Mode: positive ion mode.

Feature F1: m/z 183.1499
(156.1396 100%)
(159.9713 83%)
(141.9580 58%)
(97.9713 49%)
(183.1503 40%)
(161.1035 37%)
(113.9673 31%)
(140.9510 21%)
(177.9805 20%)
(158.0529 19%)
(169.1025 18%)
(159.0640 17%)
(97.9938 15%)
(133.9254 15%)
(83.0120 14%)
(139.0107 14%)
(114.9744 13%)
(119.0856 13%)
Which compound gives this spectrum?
Losses from the precursor: HCN to 156.1396. Composition C10H19N2O+; not identified further. A better scan would help confirm this. Much of the strong signal is not assigned to this ion. Observed at 288 s.

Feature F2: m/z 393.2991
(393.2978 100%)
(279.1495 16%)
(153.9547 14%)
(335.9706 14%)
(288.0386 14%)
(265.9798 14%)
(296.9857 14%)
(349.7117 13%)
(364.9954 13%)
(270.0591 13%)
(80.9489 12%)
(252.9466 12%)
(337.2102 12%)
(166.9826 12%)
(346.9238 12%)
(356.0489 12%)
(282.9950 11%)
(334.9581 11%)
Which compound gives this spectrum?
Best ion formula, uncertain: C22H42NaO4+. Another ion of the same compound would help confirm this. Much of the strong signal is not assigned to this ion. Observed at 305 s.

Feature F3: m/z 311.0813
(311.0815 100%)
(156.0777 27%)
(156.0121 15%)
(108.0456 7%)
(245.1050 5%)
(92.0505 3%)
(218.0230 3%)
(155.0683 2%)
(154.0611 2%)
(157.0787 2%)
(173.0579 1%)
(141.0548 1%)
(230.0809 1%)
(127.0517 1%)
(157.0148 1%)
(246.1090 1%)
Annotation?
Assigned ions: 245.1050 C12H13N4O2+, 156.0777 C6H10N3O2+, 156.0121 C6H6NO2S+, 108.0456 C6H6NO+. Likely Sulfadimethoxine, COc1cc(NS(=O)(=O)c2ccc(N)cc2)nc(OC)n1 (C12H14N4O4S, [M+H]+). Class: Benzene and substituted derivatives. Estimated probability 0.79. Observed at 299 s.
Structure candidates for C12H14N4O4S [M+H]+, most likely first: Sulfadimethoxine, COc1cc(NS(=O)(=O)c2ccc(N)cc2)nc(OC)n1 (0.79); sulphamoprine, COc1cc(OC)nc(NS(=O)(=O)c2ccc(N)cc2)n1 (0.09); Sulfadoxine, COc1ncnc(NS(=O)(=O)c2ccc(N)cc2)c1OC (0.05); none of these (0.07)

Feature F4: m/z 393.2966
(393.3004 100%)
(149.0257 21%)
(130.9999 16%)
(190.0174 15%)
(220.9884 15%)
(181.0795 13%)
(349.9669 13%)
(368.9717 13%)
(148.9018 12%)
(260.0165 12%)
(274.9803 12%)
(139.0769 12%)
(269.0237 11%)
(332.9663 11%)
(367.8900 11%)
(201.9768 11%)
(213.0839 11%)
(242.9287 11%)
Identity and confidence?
Best ion formula, uncertain: C22H42NaO4+. Another ion of the same compound would help confirm this. Much of the strong signal is not assigned to this ion. Observed at 296 s.

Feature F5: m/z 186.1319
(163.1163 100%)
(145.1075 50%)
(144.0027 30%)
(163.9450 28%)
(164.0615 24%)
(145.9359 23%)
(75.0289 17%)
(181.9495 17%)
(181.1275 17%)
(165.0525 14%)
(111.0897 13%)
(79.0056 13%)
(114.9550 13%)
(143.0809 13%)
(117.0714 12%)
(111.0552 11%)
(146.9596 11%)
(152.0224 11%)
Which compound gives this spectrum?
Not annotated. Observed at 273 s.

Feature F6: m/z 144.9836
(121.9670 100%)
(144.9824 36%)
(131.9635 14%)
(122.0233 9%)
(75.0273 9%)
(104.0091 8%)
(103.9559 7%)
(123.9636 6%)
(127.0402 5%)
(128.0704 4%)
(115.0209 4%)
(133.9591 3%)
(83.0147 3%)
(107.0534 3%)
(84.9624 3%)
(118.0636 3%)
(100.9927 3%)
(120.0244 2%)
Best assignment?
Probably not a sample metabolite as such: chromium adduct ion, CrC2H7NO3+. Estimated probability 0.86. Observed at 302 s.

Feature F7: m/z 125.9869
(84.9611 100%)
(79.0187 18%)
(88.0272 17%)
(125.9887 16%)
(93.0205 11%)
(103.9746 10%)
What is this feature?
Likely inorganic or metal-containing ion. A better scan would help confirm this. Estimated probability 0.77. Observed at 291 s.

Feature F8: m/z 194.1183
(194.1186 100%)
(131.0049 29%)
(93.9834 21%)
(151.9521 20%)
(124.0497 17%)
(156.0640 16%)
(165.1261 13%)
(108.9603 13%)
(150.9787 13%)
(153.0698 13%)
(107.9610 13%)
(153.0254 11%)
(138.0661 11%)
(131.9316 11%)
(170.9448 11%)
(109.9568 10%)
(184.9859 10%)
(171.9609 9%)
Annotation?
Best ion formula, uncertain: C11H16NO2+. A better scan would help confirm this. Much of the strong signal is not assigned to this ion. Observed at 296 s.

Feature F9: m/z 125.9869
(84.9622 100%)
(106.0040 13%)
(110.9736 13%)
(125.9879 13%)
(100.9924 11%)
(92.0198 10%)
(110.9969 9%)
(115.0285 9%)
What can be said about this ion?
Likely inorganic or metal-containing ion. A better scan would help confirm this. Estimated probability 0.77. Observed at 303 s.

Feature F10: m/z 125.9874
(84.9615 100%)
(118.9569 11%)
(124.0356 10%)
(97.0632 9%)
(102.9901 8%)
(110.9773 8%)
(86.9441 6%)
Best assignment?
Best ion formula, uncertain: C3H6Cl2N+. Estimated probability 0.70. Observed at 305 s.

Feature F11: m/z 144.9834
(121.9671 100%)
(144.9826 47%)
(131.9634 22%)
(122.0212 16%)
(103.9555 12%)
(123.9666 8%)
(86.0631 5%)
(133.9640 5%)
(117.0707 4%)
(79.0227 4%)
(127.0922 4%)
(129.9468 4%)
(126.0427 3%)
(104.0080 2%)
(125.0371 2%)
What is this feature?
Probably not a sample metabolite as such: chromium adduct ion, CrC2H7NO3+. Estimated probability 0.86. Observed at 304 s.

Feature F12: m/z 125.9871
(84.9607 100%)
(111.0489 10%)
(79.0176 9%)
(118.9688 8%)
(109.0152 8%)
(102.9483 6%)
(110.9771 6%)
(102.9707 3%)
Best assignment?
Likely inorganic or metal-containing ion. Estimated probability 0.80. Observed at 286 s.

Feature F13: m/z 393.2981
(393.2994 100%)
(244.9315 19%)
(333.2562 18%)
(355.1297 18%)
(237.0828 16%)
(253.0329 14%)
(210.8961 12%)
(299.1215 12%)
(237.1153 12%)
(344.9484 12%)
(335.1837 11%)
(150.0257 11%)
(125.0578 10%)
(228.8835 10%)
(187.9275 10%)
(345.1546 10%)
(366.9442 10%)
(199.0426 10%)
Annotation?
Best ion formula, uncertain: C22H42NaO4+. Another ion of the same compound would help confirm this. Much of the strong signal is not assigned to this ion. Observed at 309 s.

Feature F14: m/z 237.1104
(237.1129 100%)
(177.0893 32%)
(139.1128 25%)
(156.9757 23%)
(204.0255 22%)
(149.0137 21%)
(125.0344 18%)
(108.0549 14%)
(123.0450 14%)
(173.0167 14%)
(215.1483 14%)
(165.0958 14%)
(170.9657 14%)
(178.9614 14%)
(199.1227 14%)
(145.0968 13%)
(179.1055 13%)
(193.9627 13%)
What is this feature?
Losses from the precursor: C2H4O2 to 177.0893. Observed at 312 s.

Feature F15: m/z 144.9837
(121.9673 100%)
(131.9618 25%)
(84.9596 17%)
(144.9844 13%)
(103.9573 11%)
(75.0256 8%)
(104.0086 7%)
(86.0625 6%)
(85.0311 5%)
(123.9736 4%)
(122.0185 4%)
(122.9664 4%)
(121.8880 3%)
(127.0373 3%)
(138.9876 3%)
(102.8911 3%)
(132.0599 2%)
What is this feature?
Probably not a sample metabolite as such: chromium adduct ion, CrC2H7NO3+. Estimated probability 0.86. Observed at 305 s.

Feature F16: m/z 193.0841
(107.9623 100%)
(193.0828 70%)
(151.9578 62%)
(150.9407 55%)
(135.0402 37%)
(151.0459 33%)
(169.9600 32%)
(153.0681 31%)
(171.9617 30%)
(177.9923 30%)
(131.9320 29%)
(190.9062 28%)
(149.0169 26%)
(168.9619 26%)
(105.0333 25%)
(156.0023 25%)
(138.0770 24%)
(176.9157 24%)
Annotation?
Likely inorganic or metal-containing ion. A better scan would help confirm this. Estimated probability 0.76. Observed at 275 s.

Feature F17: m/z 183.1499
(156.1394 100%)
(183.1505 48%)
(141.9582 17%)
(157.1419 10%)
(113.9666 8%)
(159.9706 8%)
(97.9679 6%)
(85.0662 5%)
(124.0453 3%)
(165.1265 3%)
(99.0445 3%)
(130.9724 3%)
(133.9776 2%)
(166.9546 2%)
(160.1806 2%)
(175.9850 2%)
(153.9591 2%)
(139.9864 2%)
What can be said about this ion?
Losses from the precursor: HCN to 156.1394. C10H19N2O+; most likely C10H18N2O as [M+H]+. No structure assigned. A better scan would help confirm this. Estimated probability 0.86. Observed at 284 s.

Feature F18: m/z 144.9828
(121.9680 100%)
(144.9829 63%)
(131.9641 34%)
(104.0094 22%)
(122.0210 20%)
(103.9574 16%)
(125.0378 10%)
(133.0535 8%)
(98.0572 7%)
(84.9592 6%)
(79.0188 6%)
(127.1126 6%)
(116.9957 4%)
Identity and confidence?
Probably not a sample metabolite as such: chromium adduct ion, CrC2H7NO3+. Estimated probability 0.86. Observed at 270 s.

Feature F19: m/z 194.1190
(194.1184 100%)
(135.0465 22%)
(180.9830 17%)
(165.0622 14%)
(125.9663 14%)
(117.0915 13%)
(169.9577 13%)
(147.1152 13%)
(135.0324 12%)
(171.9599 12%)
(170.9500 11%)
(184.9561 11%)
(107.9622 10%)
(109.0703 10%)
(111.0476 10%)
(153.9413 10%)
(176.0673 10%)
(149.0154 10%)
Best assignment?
Likely inorganic or metal-containing ion. A better scan would help confirm this. Estimated probability 0.78. Observed at 289 s.

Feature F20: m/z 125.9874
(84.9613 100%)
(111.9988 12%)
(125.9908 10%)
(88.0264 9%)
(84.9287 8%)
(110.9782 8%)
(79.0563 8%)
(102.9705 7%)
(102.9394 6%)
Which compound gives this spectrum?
Likely inorganic or metal-containing ion. Estimated probability 0.80. Observed at 294 s.

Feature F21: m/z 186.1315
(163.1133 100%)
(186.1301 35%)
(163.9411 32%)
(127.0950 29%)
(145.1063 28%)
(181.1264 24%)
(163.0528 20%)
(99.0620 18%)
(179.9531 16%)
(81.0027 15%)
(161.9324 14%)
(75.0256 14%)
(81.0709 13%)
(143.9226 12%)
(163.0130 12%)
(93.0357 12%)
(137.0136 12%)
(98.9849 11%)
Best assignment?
No annotation. Observed at 292 s.

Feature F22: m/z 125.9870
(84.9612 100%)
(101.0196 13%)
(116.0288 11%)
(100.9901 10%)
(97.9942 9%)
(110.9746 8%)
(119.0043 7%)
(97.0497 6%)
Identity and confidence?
Likely inorganic or metal-containing ion. A better scan would help confirm this. Estimated probability 0.74. Observed at 298 s.

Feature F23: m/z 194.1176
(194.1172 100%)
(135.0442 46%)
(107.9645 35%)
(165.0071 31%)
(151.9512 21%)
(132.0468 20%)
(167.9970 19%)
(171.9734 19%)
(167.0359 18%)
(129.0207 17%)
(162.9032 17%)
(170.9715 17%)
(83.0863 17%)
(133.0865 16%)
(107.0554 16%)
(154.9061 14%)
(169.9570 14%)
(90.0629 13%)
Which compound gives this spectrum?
Losses from the precursor: C3H9N to 135.0442. Observed at 280 s.

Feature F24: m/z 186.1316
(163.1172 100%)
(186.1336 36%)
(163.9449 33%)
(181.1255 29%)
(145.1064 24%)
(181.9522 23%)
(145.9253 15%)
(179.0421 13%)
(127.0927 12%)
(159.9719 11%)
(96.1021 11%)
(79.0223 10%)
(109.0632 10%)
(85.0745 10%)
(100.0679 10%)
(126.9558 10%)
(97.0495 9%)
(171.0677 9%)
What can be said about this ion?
No confident match or formula. Observed at 308 s.

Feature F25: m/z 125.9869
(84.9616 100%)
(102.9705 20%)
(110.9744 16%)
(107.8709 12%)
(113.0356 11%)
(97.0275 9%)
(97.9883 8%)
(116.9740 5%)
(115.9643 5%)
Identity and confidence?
Likely inorganic or metal-containing ion. Estimated probability 0.80. Observed at 304 s.

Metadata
Instrument: maXis 4G
Run details: run type: blank
Dataset: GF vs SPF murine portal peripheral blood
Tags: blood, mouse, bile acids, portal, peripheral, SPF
